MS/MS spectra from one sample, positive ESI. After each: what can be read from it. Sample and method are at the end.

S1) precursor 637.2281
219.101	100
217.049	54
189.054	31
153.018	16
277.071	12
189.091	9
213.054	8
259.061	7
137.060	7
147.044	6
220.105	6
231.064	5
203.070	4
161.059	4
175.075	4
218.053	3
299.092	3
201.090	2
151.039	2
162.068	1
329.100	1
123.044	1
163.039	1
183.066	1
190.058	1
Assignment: Tentative composition C34H37O12+. (p = 0.60). Retention 9.0 min.
Peak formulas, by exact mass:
277.071 C14H13O6+
259.061 C14H11O5+
219.101 C13H15O3+
217.049 C12H9O4+
213.054 C13H9O3+
203.070 C12H11O3+
189.091 C12H13O2+
189.054 C11H9O3+
153.018 C7H5O4+
147.044 C9H7O2+
137.060 C8H9O2+

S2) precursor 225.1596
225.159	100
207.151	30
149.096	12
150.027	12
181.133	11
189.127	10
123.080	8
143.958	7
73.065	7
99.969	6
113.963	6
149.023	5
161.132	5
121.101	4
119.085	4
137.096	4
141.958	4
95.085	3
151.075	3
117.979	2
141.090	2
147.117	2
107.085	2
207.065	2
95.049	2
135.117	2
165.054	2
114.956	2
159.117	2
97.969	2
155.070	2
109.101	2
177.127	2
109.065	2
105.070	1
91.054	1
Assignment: Likely formula C12H20N2O2 ([M+H]+, ion C12H21N2O2+). Retention 9.1 min.

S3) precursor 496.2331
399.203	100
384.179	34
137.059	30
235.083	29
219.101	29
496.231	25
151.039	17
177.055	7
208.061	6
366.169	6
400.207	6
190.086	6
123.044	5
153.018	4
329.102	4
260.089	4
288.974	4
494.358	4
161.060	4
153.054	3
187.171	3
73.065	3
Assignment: Formula candidates: C28H34NO7+ (88% of fragment height). Assuming C28H34NO7+: fragments: 384.179 C22H26NO5+, 366.169 C22H24NO4+, 329.102 C18H17O6+, 219.101 C13H15O3+, 208.061 C10H10NO4+, 190.086 C11H12NO2+, 177.055 C10H9O3+, 153.018 C7H5O4+, 151.039 C8H7O3+, 137.059 C8H9O2+, 123.044 C7H7O2+. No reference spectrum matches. Retention 9.1 min.

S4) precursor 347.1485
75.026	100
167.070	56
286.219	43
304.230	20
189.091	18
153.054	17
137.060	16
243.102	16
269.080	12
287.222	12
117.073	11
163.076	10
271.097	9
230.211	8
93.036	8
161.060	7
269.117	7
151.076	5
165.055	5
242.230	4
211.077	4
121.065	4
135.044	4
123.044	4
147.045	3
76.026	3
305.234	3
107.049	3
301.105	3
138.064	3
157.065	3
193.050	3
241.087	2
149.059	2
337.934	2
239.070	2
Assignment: Likely formula C19H22O6 ([M+H]+, ion C19H23O6+). Some main peaks are unassigned, so the spectrum may be mixed. Retention 9.1 min.

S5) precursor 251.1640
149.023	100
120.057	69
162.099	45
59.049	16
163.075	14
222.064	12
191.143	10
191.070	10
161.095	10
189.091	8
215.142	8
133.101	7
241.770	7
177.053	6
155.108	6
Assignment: Likely formula C15H22O3 ([M+H]+, ion C15H23O3+). Some main peaks are unassigned, so the spectrum may be mixed. Retention 9.1 min.

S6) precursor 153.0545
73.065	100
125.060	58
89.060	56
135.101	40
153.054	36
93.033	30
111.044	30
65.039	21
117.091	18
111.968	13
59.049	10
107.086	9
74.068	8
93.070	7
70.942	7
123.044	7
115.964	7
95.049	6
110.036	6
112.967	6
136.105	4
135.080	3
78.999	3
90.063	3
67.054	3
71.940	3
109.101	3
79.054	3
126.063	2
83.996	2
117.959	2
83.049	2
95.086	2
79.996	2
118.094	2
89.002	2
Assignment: The ion is C8H9O3+. Possibly formed in the source. Retention 9.2 min.

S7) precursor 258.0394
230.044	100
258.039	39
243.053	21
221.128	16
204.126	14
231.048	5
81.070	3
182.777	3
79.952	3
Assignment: Precursor loses CO to 230.044. Formula candidates: C13H8NO5+ (34% of fragment height). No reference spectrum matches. Retention 9.2 min.

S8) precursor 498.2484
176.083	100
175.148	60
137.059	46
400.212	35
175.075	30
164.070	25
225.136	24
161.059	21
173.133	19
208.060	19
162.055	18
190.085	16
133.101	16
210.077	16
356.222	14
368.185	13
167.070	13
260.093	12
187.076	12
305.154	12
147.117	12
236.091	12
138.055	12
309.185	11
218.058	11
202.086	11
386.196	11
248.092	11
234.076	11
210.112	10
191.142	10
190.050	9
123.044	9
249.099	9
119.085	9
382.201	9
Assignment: Tentative composition C28H36NO7+. (p = 0.65). Retention 9.3 min.
Peak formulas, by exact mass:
400.212 C23H30NO5+
386.196 C22H28NO5+
382.201 C23H28NO4+
368.185 C22H26NO4+
356.222 C22H30NO3+
309.185 C21H25O2+
305.154 C21H21O2+
260.093 C14H14NO4+
248.092 C13H14NO4+
236.091 C12H14NO4+
234.076 C12H12NO4+
225.136 C12H19NO3+•
218.058 C12H10O4+•
210.112 C11H16NO3+
210.077 C10H12NO4+
208.060 C10H10NO4+
202.086 C12H12NO2+
191.142 C13H19O+
190.085 C11H12NO2+
190.050 C10H8NO3+
187.076 C12H11O2+
176.083 C11H12O2+•
175.148 C13H19+
175.075 C11H11O2+
173.133 C13H17+
167.070 C9H11O3+
164.070 C9H10NO2+
162.055 C9H8NO2+
161.059 C10H9O2+
147.117 C11H15+
138.055 C7H8NO2+
137.059 C8H9O2+
133.101 C10H13+
123.044 C7H7O2+
119.085 C9H11+

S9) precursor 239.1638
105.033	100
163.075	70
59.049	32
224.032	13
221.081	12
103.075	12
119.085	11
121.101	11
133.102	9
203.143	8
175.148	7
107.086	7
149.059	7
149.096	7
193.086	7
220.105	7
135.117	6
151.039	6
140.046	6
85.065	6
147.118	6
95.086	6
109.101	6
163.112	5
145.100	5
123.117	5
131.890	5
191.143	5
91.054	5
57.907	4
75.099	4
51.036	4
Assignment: Likely formula C14H22O3 ([M+H]+, ion C14H23O3+). This scan alone may not settle the call. (p = 0.82). Retention 9.3 min.
Peak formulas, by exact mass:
203.143 C14H19O+
191.143 C13H19O+
175.148 C13H19+
163.112 C11H15O+
149.096 C10H13O+
147.118 C11H15+
145.100 C11H13+
135.117 C10H15+
133.102 C10H13+
123.117 C9H15+
121.101 C9H13+
119.085 C9H11+
109.101 C8H13+
107.086 C8H11+
105.033 C7H5O+
103.075 C5H11O2+
95.086 C7H11+
91.054 C7H7+
85.065 C5H9O+
59.049 C3H7O+

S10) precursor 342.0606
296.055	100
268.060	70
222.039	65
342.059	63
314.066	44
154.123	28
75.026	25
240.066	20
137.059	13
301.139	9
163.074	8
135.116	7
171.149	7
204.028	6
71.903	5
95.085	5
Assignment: Tentatively O=C(O)c1cc2cc(O)c(O)cc2c(C(=O)c2ccc(O)c(O)c2)n1 (C17H11NO7, [M+H]+). Class: Isoquinolines and derivatives. (p = 0.64). Retention 9.3 min.
Structure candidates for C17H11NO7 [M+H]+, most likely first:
O=C(O)c1cc2cc(O)c(O)cc2c(C(=O)c2ccc(O)c(O)c2)n1 0.64
O=C=C1c2cc(O)c(O)cc2C(C(=O)c2ccc(O)c(O)c2)=NC1O 0.07
trididemnic acid B, O=C(O)c1cc(O)c2c(C(=O)c3ccc(O)c(O)c3)ccc(O)c2n1 0.07
not listed 0.22
Peak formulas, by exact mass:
342.059 precursor
314.066 C16H12NO6+
296.055 C16H10NO5+
268.060 C15H10NO4+
222.039 C10H8NO5+
204.028 C10H6NO4+

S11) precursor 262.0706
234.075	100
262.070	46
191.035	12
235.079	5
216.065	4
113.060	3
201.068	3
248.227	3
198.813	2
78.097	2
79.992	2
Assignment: Tentative composition C13H12NO5+. (p = 0.87). Retention 9.3 min.
Structure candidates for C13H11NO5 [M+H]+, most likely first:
COc1cc(C(=O)O)nc2cc3c(cc12)OCCO3 0.11
4-methoxy-3-(3-methyl-2,5-dioxopyrrol-1-yl)benzoic acid, COc1ccc(C(=O)O)cc1N1C(=O)C=C(C)C1=O 0.06
not listed 0.83
Peak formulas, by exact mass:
262.070 precursor
234.075 C12H12NO4+
191.035 C10H7O4+

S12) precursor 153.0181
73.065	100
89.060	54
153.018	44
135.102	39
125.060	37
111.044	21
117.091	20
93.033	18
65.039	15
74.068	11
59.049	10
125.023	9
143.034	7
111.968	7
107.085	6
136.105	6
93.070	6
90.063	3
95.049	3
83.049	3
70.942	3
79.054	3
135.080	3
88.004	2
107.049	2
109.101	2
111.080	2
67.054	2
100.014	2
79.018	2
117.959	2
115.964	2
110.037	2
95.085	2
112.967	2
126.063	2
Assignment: Tentative composition C7H5O4+. Some main peaks are unassigned, so the spectrum may be mixed. Retention 9.4 min.

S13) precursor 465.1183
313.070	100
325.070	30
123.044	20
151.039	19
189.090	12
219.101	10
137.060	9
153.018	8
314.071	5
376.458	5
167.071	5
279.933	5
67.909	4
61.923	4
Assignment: Likely formula C25H20O9 ([M+H]+, ion C25H21O9+). (p = 0.73). Retention 9.5 min.
Peak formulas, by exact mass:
325.070 C18H13O6+
313.070 C17H13O6+
219.101 C13H15O3+
189.090 C12H13O2+
153.018 C7H5O4+
151.039 C8H7O3+
137.060 C8H9O2+
123.044 C7H7O2+

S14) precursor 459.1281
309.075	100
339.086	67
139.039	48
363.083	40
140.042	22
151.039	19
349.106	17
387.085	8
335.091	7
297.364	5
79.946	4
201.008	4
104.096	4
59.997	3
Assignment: Tentative composition C23H23O10+. (p = 0.50). Retention 9.5 min.
Peak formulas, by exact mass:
387.085 C23H15O6+
349.106 C21H17O5+
339.086 C19H15O6+
335.091 C20H15O5+
309.075 C18H13O5+
151.039 C8H7O3+
139.039 C7H7O3+

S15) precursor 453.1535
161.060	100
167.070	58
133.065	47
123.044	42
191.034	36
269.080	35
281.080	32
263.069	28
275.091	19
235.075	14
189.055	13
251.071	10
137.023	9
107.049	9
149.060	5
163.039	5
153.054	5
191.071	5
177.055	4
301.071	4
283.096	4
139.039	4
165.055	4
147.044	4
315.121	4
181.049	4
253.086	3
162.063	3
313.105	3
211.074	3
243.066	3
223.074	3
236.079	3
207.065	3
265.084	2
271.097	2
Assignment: Likely formula C25H24O8 ([M+H]+, ion C25H25O8+). (p = 0.90). Retention 9.5 min.
Structure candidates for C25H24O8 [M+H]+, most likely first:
COc1cc(C2c3c(O)cc(O)cc3C3C(c4ccc(O)c(O)c4)OCC23)cc(OC)c1O 0.44
not listed 0.56
Peak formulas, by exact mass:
301.071 C16H13O6+
281.080 C17H13O4+
275.091 C15H15O5+
269.080 C16H13O4+
263.069 C17H11O3+
251.071 C16H11O3+
235.075 C16H11O2+
191.071 C11H11O3+
191.034 C10H7O4+
189.055 C11H9O3+
177.055 C10H9O3+
167.070 C9H11O3+
163.039 C9H7O3+
161.060 C10H9O2+
153.054 C8H9O3+
149.060 C9H9O2+
137.023 C7H5O3+
133.065 C9H9O+
123.044 C7H7O2+
107.049 C7H7O+

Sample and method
The study covers: Aspergillaceae sp., Meruliaceae sp.
MS platform: Q Exactive Plus
This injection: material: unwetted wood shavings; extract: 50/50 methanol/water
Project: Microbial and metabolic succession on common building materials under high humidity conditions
